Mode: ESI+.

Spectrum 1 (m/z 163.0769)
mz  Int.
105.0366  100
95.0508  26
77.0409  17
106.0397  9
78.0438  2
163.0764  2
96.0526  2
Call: Ion formula C10H11O2+; adduct and structure open. Much of the strong signal is not assigned to this ion. Observed at 267 s.

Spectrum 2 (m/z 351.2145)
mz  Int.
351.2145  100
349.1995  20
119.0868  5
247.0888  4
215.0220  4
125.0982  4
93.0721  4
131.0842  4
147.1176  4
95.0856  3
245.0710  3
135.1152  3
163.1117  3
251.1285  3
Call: Tentative composition C20H31O5+. A better scan would help confirm this. Observed at 297 s.

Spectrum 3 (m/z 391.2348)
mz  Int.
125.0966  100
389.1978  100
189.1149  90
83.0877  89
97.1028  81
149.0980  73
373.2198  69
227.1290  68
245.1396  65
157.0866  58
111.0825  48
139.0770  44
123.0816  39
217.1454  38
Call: Tentative composition C19H35O8+. Observed at 267 s.
Peak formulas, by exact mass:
  83.0877 = C6H11+
  97.1028 = C7H13+
  111.0825 = C7H11O+
  123.0816 = C8H11O+
  125.0966 = C8H13O+
  139.0770 = C8H11O2+
  149.0980 = C10H13O+
  157.0866 = C8H13O3+
  189.1149 = C9H17O4+
  217.1454 = C11H21O4+
  227.1290 = C12H19O4+
  245.1396 = C12H21O5+
  373.2198 = C19H33O7+

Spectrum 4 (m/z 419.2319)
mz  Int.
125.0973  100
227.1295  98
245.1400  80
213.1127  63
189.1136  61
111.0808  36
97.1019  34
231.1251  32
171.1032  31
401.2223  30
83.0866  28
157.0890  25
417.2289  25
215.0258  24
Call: Tentative composition C20H35O9+. Observed at 280 s.
Peak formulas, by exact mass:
  83.0866 = C6H11+
  97.1019 = C7H13+
  111.0808 = C7H11O+
  125.0973 = C8H13O+
  171.1032 = C9H15O3+
  189.1136 = C9H17O4+
  213.1127 = C11H17O4+
  227.1295 = C12H19O4+
  231.1251 = C11H19O5+
  245.1400 = C12H21O5+
  401.2223 = C20H33O8+

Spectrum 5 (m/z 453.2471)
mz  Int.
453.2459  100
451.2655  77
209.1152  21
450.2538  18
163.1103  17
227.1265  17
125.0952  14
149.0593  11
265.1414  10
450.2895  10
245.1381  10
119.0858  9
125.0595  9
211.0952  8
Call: Not annotated. Observed at 314 s.

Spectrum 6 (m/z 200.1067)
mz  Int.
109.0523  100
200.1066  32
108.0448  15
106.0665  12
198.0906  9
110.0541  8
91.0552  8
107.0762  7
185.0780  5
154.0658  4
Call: Tentatively 3-(4-methylanilino)phenol, Cc1ccc(Nc2cccc(O)c2)cc1 or a related isomer (C13H13NO, [M+H]+). Likely class: Benzene and substituted derivatives. Observed at 307 s.
Peak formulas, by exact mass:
  91.0552 = C7H7+
  106.0665 = C7H8N+
  108.0448 = C6H6NO+
  154.0658 = C11H8N+
  200.1066 = C13H14NO+ precursor

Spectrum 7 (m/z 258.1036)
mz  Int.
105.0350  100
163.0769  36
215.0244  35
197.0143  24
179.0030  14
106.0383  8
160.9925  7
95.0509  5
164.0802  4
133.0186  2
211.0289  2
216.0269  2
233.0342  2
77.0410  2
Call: Probably not a sample metabolite as such: calcium adduct ion, CaC10H20NO4+. Observed at 272 s.

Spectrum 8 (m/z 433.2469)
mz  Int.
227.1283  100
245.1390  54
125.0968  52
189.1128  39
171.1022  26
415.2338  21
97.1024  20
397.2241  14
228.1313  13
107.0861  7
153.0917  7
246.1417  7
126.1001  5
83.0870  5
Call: Probably not a sample metabolite as such: magnesium adduct ion, MgC18H39N3O5S+. Observed at 291 s.

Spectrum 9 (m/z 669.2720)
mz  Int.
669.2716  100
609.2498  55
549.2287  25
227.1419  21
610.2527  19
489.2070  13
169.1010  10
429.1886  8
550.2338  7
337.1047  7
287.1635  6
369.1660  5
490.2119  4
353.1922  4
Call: Tentative composition C30H46NaO15+. A better scan would help confirm this. Observed at 317 s.
Peak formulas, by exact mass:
  369.1660 = C20H26NaO5+
  429.1886 = C22H30NaO7+
  489.2070 = C24H34NaO9+
  549.2287 = C26H38NaO11+
  609.2498 = C28H42NaO13+
  669.2716 = C30H46NaO15+ precursor

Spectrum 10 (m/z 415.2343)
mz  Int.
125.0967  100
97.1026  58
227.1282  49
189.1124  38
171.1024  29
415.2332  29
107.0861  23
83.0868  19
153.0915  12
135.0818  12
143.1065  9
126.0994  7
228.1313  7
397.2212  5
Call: Tentative composition C21H35O8+. Observed at 292 s.
Peak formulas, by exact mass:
  83.0868 = C6H11+
  97.1026 = C7H13+
  107.0861 = C8H11+
  125.0967 = C8H13O+
  135.0818 = C9H11O+
  143.1065 = C8H15O2+
  153.0915 = C9H13O2+
  171.1024 = C9H15O3+
  189.1124 = C9H17O4+
  227.1282 = C12H19O4+
  397.2212 = C21H33O7+
  415.2332 = C21H35O8+ precursor

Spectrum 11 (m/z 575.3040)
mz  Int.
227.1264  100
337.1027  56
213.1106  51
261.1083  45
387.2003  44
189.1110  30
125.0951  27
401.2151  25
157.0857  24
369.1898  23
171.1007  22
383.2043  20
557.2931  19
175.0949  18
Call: Tentative composition C28H47O12+. Observed at 327 s.
Peak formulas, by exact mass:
  125.0951 = C8H13O+
  157.0857 = C8H13O3+
  171.1007 = C9H15O3+
  189.1110 = C9H17O4+
  227.1264 = C12H19O4+
  369.1898 = C19H29O7+
  383.2043 = C20H31O7+
  387.2003 = C19H31O8+
  401.2151 = C20H33O8+
  557.2931 = C28H45O11+

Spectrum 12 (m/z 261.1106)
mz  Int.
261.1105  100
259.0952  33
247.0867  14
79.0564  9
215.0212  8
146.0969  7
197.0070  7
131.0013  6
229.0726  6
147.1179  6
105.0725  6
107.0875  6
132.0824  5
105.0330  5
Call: Ion formula C13H18NaO4+; adduct and structure open. Another ion of the same compound would help confirm this. Observed at 287 s.

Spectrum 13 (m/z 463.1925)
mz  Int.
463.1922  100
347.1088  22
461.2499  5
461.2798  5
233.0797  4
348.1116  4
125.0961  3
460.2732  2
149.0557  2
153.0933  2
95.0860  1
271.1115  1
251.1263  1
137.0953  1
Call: Tentative composition C22H32NaO9+. A better scan would help confirm this. Observed at 320 s.
Peak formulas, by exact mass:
  95.0860 = C7H11+
  153.0933 = C9H13O2+
  347.1088 = C16H20NaO7+
  463.1922 = C22H32NaO9+ precursor

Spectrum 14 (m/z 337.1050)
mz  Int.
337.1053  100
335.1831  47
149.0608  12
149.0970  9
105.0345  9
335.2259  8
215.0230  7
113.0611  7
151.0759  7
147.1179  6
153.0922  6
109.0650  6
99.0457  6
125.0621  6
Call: Tentative composition C18H18NaO5+. A better scan would help confirm this. Observed at 299 s.
Peak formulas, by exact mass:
  99.0457 = C5H7O2+
  105.0345 = C7H5O+
  109.0650 = C7H9O+
  113.0611 = C6H9O2+
  125.0621 = C7H9O2+
  147.1179 = C11H15+
  149.0608 = C9H9O2+
  149.0970 = C10H13O+
  151.0759 = C9H11O2+
  153.0922 = C9H13O2+
  337.1053 = C18H18NaO5+ precursor

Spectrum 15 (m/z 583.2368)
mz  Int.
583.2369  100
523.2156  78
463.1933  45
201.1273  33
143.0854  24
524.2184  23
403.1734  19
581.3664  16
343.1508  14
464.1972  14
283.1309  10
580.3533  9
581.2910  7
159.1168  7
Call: Tentative composition C26H40NaO13+. Observed at 304 s.
Peak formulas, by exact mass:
  283.1309 = C16H20NaO3+
  343.1508 = C18H24NaO5+
  403.1734 = C20H28NaO7+
  523.2156 = C24H36NaO11+
  583.2369 = C26H40NaO13+ precursor

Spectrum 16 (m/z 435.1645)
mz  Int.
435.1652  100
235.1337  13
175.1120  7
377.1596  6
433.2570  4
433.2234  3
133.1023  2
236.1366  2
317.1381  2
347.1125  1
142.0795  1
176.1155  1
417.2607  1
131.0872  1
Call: Tentative composition C20H28NaO9+. Observed at 286 s.
Peak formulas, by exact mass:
  131.0872 = C10H11+
  133.1023 = C10H13+
  435.1652 = C20H28NaO9+ precursor

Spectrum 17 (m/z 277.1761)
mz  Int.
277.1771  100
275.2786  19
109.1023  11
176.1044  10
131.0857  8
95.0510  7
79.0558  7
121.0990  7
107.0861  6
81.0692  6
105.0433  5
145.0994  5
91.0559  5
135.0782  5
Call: Tentative composition C15H26NaO3+. A better scan would help confirm this. Observed at 322 s.
Peak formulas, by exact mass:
  79.0558 = C6H7+
  91.0559 = C7H7+
  95.0510 = C6H7O+
  107.0861 = C8H11+
  109.1023 = C8H13+
  135.0782 = C7H12NaO+
  277.1771 = C15H26NaO3+ precursor

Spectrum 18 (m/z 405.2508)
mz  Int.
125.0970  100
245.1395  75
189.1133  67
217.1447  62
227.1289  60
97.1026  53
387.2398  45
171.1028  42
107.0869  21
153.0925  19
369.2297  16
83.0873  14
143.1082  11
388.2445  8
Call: Tentative composition C20H37O8+. Observed at 281 s.
Peak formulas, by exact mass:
  83.0873 = C6H11+
  97.1026 = C7H13+
  107.0869 = C8H11+
  125.0970 = C8H13O+
  143.1082 = C8H15O2+
  153.0925 = C9H13O2+
  171.1028 = C9H15O3+
  189.1133 = C9H17O4+
  217.1447 = C11H21O4+
  227.1289 = C12H19O4+
  245.1395 = C12H21O5+
  369.2297 = C20H33O6+
  387.2398 = C20H35O7+

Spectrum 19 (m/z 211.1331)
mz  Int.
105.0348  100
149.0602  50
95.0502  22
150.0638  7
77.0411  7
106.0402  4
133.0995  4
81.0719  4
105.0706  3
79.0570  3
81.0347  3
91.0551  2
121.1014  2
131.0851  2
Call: Likely formula C12H18O3 ([M+H]+, ion C12H19O3+). Observed at 298 s.
Peak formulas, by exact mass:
  81.0719 = C6H9+
  95.0502 = C6H7O+
  105.0348 = C7H5O+
  149.0602 = C9H9O2+

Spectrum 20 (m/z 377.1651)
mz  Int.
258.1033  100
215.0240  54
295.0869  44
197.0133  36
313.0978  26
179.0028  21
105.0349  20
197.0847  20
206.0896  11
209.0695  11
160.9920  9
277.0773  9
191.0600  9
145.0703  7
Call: Tentative formulas, best first: C18H25N4O3S+, score 0.12. Observed at 276 s.

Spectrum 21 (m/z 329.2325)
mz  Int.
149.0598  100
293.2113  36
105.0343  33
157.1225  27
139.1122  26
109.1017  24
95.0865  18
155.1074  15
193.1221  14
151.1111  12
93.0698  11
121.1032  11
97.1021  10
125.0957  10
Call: A weak lead: FA 18:2;O3, C18H32O5, [M+H]+. Observed at 301 s.
Peak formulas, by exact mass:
  93.0698 = C7H9+
  95.0865 = C7H11+
  97.1021 = C7H13+
  105.0343 = C7H5O+
  109.1017 = C8H13+
  121.1032 = C9H13+
  125.0957 = C8H13O+
  139.1122 = C9H15O+
  149.0598 = C9H9O2+
  151.1111 = C10H15O+
  155.1074 = C9H15O2+
  157.1225 = C9H17O2+
  293.2113 = C18H29O3+

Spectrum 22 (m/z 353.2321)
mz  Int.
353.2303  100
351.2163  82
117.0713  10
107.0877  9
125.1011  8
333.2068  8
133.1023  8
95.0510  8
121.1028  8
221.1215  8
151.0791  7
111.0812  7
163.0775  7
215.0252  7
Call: Tentative composition C20H33O5+. Observed at 283 s.

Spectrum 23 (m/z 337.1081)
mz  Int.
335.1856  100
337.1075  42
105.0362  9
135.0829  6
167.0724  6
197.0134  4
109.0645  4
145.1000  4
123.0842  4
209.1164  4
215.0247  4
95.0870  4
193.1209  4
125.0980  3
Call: Tentative composition C18H18NaO5+. A better scan would help confirm this. Much of the strong signal is not assigned to this ion. Observed at 267 s.

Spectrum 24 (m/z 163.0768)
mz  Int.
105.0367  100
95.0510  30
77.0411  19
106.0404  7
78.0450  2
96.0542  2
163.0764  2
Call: Ion formula C10H11O2+; adduct and structure open. Much of the strong signal is not assigned to this ion. Observed at 271 s.

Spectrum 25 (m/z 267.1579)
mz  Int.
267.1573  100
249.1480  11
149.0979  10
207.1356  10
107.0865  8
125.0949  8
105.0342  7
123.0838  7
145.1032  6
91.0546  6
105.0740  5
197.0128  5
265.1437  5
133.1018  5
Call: Tentative composition C15H23O4+. Observed at 286 s.
Possible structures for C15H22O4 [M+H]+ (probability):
  0.13 CC1=COC2OC3(C)CCC4C(C)CCC1C24OO3
  0.04 Deoxyartemsinin, CC1C=CC2C(C)C(=O)OC3OC(C)(O)CCC1C32
  0.83 something else
Peak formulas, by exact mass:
  91.0546 = C7H7+
  105.0342 = C7H5O+
  107.0865 = C8H11+
  125.0949 = C8H13O+
  133.1018 = C10H13+
  145.1032 = C11H13+
  149.0979 = C10H13O+
  249.1480 = C15H21O3+

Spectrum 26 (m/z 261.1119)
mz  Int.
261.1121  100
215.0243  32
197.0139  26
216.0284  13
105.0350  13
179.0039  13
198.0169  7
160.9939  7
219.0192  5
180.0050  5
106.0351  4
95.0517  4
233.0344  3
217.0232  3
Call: Tentative composition C13H18NaO4+. Another ion of the same compound would help confirm this. Observed at 271 s.

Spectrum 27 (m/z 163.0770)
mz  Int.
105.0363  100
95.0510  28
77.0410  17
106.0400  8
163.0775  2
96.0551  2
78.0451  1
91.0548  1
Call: Ion formula C10H11O2+; adduct and structure open. Much of the strong signal is not assigned to this ion. Observed at 265 s.

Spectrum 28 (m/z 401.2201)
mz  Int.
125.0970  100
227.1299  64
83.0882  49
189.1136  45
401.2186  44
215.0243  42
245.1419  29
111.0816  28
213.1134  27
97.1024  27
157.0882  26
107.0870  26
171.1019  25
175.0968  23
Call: Tentative composition C20H33O8+. Observed at 277 s.
Peak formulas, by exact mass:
  97.1024 = C7H13+
  107.0870 = C8H11+
  111.0816 = C7H11O+
  125.0970 = C8H13O+
  157.0882 = C8H13O3+
  171.1019 = C9H15O3+
  175.0968 = C8H15O4+
  189.1136 = C9H17O4+
  213.1134 = C11H17O4+
  227.1299 = C12H19O4+
  245.1419 = C12H21O5+
  401.2186 = C20H33O8+ precursor

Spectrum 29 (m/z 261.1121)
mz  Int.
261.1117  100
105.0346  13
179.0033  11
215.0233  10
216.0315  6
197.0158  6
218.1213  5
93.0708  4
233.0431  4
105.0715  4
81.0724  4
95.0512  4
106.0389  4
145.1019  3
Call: Tentative composition C13H18NaO4+. Another ion of the same compound would help confirm this. Observed at 266 s.

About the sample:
Species: Homo sapiens
Acquired on: maXis
Preparation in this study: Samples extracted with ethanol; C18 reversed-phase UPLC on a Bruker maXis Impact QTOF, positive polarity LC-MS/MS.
Clinical group: healthy late preterm infant
Material: oral cavity swab
Method: C18 RP-UPLC maXis Impact positive mode
Tags: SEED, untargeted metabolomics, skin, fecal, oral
